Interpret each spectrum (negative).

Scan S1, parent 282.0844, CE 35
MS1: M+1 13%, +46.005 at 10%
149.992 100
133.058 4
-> The ion is C10H12N5O5-. This scan alone may not settle the call. Much of the strong signal is not assigned to this ion. RT = 19.8 min

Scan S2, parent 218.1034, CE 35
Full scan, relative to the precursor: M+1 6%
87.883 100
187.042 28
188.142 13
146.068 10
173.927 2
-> Ion formula probably C9H16NO5-. This scan alone may not settle the call. Much of the strong signal is not assigned to this ion. RT = 26.8 min

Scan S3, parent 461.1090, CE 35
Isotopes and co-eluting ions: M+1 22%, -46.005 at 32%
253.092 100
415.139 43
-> Ion formula probably C22H21O11-. This scan alone may not settle the call. RT = 41.3 min

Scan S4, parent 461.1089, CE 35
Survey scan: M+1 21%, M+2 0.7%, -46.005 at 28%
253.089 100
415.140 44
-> Ion formula probably C22H21O11-. This scan alone may not settle the call. RT = 41.3 min

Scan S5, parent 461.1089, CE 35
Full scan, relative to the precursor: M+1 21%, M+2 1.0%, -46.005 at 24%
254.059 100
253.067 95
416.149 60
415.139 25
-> Ion formula probably C22H21O11-. This scan alone may not settle the call. RT = 41.5 min

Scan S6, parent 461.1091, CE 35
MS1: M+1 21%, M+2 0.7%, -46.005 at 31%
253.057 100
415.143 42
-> The ion is C22H21O11-. RT = 41.7 min

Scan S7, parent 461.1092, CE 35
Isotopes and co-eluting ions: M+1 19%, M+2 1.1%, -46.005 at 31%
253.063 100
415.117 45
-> Ion formula probably C22H21O11-. This scan alone may not settle the call. Much of the strong signal is not assigned to this ion. RT = 41.7 min

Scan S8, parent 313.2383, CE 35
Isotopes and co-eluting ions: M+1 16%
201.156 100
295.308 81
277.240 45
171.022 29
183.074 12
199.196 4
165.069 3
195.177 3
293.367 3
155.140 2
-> Ion formula probably C18H33O4-. This scan alone may not settle the call. Much of the strong signal is not assigned to this ion. RT = 78.7 min

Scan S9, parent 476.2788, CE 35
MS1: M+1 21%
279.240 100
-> Ion formula probably C23H43NO7P-. This scan alone may not settle the call. RT = 80.3 min

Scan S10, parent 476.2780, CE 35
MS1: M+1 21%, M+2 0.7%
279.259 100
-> A weak lead: LPE 18:2, C23H44NO7P, [M-H]-. This scan alone may not settle the call. RT = 81.2 min

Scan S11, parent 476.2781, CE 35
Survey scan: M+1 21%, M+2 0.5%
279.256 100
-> A weak lead: LPE 18:2, C23H44NO7P, [M-H]-. This scan alone may not settle the call. RT = 81.6 min

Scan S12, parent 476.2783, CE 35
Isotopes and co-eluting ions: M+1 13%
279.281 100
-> Ion formula probably C23H43NO7P-. This scan alone may not settle the call. RT = 82.6 min

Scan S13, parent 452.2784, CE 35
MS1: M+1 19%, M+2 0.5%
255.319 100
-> Ion formula probably C21H43NO7P-. This scan alone may not settle the call. Much of the strong signal is not assigned to this ion. RT = 83.7 min

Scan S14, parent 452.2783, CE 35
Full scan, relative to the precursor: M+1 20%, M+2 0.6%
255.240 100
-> Ion formula probably C21H43NO7P-. This scan alone may not settle the call. RT = 83.7 min

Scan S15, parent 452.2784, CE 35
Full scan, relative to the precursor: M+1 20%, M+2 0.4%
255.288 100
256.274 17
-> Ion formula probably C21H43NO7P-. This scan alone may not settle the call. Much of the strong signal is not assigned to this ion. RT = 83.7 min

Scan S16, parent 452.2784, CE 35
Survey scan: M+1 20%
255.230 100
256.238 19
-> Ion formula probably C21H43NO7P-. This scan alone may not settle the call. RT = 83.8 min

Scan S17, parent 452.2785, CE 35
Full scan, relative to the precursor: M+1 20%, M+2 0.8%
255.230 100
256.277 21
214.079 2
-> A weak lead: LPE 16:0, C21H44NO7P, [M-H]-. RT = 83.8 min

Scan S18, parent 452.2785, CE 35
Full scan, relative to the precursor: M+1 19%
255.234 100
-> A weak lead: LPE 16:0, C21H44NO7P, [M-H]-. RT = 85.2 min

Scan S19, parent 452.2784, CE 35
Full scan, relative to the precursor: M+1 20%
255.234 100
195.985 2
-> A weak lead: LPE 16:0, C21H44NO7P, [M-H]-. RT = 85.2 min

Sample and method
Listed for the study as a whole: food metagenome, blank sample
Mass spectrometer: LTQ-FT (Thermo Fisher Scientific)
Sample metadata: food: Natto; organism: food metagenome
Data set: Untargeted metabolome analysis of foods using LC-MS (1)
